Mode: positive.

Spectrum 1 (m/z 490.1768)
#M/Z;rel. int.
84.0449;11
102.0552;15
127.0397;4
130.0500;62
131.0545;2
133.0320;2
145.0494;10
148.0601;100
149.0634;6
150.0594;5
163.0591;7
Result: Reads as magnesium adduct ion (MgC17H30N4O11+). Retention 18 s.

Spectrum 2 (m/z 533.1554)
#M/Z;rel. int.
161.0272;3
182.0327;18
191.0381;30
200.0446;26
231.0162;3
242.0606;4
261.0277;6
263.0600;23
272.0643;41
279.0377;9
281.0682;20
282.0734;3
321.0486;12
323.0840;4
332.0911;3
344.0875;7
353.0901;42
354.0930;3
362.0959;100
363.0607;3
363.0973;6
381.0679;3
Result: Ranked ion formulas (unconfirmed): C20H29N4O11S+, score 0.09. Neutral losses: C6H12O6 to 353.0901. Retention 23 s.

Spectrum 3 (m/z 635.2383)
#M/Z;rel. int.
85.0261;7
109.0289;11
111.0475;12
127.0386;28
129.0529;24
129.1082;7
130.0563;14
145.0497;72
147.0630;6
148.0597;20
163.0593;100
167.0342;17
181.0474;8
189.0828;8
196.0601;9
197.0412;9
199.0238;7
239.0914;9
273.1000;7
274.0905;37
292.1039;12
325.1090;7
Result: Ion formula probably C24H43O19+. Retention 29 s.
Candidates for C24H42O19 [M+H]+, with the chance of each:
- difucosyllactose, CC1OC(OC2C(OC3C(CO)OC(O)C(O)C3OC3OC(C)C(O)C(O)C3O)OC(CO)C(O)C2O)C(O)C(O)C1O, p=16%
- CC1OC(OC(C(C=O)OC2OC(CO)C(O)C(O)C2OC2OC(C)C(O)C(O)C2O)C(O)C(O)CO)C(O)C(O)C1O, p=8%
- none of these, p=76%
Assigned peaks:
- 239.0914 C12H15O5+
- 199.0238 C8H7O6+
- 167.0342 C8H7O4+
- 163.0593 C6H11O5+
- 145.0497 C6H9O4+
- 127.0386 C6H7O3+
- 109.0289 C6H5O2+

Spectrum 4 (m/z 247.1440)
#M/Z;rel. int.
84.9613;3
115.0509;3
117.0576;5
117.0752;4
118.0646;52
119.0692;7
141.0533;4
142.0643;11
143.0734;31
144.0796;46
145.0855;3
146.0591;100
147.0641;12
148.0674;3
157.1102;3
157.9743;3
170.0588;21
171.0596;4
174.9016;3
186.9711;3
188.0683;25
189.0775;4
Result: Ion formula probably C14H19N2O2+. A better scan would help confirm this. Retention 77 s.
Assigned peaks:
- 146.0591 C9H8NO+
- 143.0734 C10H9N+•
- 142.0643 C10H8N+
- 118.0646 C8H8N+

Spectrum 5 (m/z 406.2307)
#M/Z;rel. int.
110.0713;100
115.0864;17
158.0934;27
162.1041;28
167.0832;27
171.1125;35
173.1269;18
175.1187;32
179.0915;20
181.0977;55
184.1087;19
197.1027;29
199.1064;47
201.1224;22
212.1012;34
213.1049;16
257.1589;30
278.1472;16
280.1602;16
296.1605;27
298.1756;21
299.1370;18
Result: Small ions: 115.0864 C5H11N2O+. Retention 161 s.

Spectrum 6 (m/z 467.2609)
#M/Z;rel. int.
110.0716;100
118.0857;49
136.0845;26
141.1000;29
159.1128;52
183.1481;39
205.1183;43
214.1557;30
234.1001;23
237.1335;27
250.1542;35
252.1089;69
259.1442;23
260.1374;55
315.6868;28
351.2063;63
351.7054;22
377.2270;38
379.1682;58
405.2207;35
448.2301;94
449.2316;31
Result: Small ions: 159.1128 C7H15N2O2+, 118.0857 C5H12NO2+. Retention 183 s.

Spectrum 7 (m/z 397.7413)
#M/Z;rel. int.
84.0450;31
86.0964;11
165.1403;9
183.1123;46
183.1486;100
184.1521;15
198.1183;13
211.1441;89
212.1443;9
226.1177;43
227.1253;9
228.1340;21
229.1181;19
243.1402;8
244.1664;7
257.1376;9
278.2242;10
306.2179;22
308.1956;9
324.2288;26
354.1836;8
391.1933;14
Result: Small ions: 86.0964 C5H12N+, 84.0450 C4H6NO+. Possible markers: 84.0450 (glutamate or glutamine fragment). Retention 204 s.

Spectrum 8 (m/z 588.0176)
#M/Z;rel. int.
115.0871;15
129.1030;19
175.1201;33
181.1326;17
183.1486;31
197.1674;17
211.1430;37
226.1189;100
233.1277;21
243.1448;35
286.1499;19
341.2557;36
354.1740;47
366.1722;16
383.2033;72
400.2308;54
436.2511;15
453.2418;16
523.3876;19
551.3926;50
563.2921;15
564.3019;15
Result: Small ions: 129.1030 C6H13N2O+, 115.0871 C5H11N2O+. Retention 207 s.

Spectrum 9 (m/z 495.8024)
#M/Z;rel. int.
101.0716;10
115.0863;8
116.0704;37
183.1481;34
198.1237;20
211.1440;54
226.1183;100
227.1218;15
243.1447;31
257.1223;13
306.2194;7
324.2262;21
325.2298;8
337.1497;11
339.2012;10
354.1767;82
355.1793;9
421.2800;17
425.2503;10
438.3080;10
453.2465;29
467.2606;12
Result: Small ions: 116.0704 C5H10NO2+, 115.0863 C5H11N2O+, 101.0716 C4H9N2O+. Retention 223 s.

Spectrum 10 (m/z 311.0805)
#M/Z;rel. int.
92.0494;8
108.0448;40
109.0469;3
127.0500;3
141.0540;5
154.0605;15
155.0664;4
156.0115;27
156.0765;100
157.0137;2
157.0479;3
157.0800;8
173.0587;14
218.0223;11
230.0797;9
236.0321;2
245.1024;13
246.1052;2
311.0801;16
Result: [M+H]+ of C12H14N4O4S, probably Sulfadimethoxine, COc1cc(NS(=O)(=O)c2ccc(N)cc2)nc(OC)n1. Likely class: Benzene and substituted derivatives. Retention 231 s.
Candidates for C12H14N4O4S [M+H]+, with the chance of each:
- Sulfadimethoxine, COc1cc(NS(=O)(=O)c2ccc(N)cc2)nc(OC)n1, p=79%
- sulphamoprine, COc1cc(OC)nc(NS(=O)(=O)c2ccc(N)cc2)n1, p=9%
- Sulfadoxine, COc1ncnc(NS(=O)(=O)c2ccc(N)cc2)c1OC, p=5%
- none of these, p=7%
Assigned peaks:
- 311.0801 C12H15N4O4S+ precursor
- 245.1024 C12H13N4O2+
- 218.0223 C6H8N3O4S+ from *S(=O)(=O)Nc1cc(OC)nc(OC)n1
- 156.0765 C6H10N3O2+ from *Nc1cc(OC)nc(OC)n1
- 156.0115 C6H6NO2S+ from *S(=O)(=O)c1ccc(N)cc1
- 154.0605 C6H8N3O2+ from *Nc1cc(OC)nc(OC)n1
- 141.0540 C7H9O3+
- 108.0448 C6H6NO+
- 92.0494 C6H6N+ from *c1ccc(N)cc1

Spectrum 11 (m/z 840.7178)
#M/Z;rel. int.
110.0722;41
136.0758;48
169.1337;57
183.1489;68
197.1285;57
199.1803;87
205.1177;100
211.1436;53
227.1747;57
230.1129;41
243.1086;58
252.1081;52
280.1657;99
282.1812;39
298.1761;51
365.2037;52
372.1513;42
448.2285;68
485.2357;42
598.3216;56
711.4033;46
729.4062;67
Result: Small ions: 169.1337 C9H17N2O+, 136.0758 C8H10NO+. Possible markers: 136.0758 (tyrosine immonium). Retention 249 s.

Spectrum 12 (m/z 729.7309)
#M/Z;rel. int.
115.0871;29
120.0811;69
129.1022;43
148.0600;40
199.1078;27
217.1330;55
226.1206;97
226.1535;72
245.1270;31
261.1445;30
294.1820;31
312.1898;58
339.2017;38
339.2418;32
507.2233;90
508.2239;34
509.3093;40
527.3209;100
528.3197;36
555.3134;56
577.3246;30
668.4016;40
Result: Small ions: 120.0811 C8H10N+, 115.0871 C5H11N2O+. Possible markers: 120.0811 (phenylalanine immonium). Retention 254 s.

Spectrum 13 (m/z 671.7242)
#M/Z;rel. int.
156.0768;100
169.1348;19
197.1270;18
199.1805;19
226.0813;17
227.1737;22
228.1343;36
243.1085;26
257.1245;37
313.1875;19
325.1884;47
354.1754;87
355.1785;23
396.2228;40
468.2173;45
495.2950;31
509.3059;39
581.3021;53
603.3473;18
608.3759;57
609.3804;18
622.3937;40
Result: No confident match or formula. Retention 256 s.

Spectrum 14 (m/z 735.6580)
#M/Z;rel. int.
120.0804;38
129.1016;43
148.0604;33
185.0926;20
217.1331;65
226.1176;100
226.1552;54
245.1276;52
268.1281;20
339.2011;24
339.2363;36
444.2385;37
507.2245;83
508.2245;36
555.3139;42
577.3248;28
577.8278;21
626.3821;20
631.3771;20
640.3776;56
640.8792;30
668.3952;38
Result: Small ions: 120.0804 C8H10N+. Possible markers: 120.0804 (phenylalanine immonium). Retention 257 s.

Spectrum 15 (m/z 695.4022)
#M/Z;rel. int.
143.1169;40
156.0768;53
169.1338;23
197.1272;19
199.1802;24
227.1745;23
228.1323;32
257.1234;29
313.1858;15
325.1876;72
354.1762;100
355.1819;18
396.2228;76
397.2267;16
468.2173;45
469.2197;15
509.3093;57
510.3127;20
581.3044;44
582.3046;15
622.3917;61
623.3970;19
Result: Small ions: 169.1338 C9H17N2O+, 156.0768 C6H10N3O2+. Retention 261 s.

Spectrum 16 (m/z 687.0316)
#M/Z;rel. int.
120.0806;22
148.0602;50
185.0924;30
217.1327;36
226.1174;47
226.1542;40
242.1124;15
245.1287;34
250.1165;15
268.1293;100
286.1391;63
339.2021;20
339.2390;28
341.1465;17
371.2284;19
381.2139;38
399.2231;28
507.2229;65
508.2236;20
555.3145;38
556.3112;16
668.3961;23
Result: Small ions: 120.0806 C8H10N+. Possible markers: 120.0806 (phenylalanine immonium). Retention 264 s.

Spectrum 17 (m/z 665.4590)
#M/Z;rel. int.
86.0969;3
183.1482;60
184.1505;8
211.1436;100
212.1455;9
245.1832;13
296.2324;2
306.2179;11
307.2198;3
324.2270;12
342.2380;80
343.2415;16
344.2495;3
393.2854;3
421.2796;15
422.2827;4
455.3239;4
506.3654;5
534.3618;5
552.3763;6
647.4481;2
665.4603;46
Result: C34H61N6O7+; most likely C34H60N6O7 as [M+H]+. No structure assigned. Likely class: Carboxylic acids and derivatives. Retention 269 s.
Assigned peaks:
- 665.4603 C34H61N6O7+ precursor
- 552.3763 C28H50N5O6+
- 455.3239 C23H43N4O5+
- 421.2796 C22H37N4O4+
- 342.2380 C17H32N3O4+
- 306.2179 C17H28N3O2+
- 211.1436 C11H19N2O2+

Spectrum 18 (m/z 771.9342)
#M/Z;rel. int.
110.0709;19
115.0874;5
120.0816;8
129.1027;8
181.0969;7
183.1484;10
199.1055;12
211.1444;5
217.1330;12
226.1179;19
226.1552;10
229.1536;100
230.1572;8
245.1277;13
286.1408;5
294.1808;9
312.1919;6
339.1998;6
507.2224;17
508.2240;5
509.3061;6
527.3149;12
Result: Small ions: 129.1027 C6H13N2O+, 120.0816 C8H10N+, 110.0709 C5H8N3+. Possible markers: 110.0709 (histidine immonium). Retention 286 s.

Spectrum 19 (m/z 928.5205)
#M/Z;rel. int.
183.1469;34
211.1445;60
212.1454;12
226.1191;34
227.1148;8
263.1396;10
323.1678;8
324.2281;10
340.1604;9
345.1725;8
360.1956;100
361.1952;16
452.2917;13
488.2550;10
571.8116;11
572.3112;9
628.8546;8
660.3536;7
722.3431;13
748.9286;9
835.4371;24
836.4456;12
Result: [M+H]+ of C47H75NO17; probably Nystatin, CC1C=CC=CCCC=CC=CC=CC=CC(OC2OC(C)C(O)C(N)C2O)CC2OC(O)(CC(O)C(O)CCC(O)CC(O)CC(O)CC(=O)OC(C)C(C)C1O)CC(O)C2C(=O)O or a near isomer. The selected precursor is its M+2 isotope peak. Retention 293 s.

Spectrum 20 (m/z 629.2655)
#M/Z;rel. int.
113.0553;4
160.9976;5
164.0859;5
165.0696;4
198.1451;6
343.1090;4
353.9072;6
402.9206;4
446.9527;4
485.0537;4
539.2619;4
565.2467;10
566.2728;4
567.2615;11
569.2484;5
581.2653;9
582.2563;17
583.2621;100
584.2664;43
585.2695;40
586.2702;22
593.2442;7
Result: Neutral losses: CH2O2 to 583.2621. Retention 363 s.

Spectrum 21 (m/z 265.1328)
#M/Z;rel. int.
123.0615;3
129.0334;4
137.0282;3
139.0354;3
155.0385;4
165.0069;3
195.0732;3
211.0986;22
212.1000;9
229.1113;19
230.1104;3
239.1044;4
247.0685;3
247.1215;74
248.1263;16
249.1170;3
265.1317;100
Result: Neutral losses: H2O to 247.1215, 2 H2O to 229.1113. Retention 368 s.

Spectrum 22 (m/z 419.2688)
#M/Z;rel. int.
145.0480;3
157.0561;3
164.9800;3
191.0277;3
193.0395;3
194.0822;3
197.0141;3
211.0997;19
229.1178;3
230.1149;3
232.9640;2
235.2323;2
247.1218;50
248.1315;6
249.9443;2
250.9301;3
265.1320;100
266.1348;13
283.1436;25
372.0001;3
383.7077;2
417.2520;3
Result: Ranked ion formulas (unconfirmed): C19H39N4O4S+, score 0.10. Retention 368 s.

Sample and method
Organism: Homo sapiens
Mass spectrometer: maXis
Study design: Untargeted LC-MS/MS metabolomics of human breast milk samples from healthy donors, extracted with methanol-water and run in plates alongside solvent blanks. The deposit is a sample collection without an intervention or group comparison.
Sample: extract: methanol-water (4:1); material: breast milk; method: positive ESI, C18 RP-UPLC, maXis Impact, 5 uL injection; clinical group: healthy
Keywords: breast milk, GNPS, SEED CMI
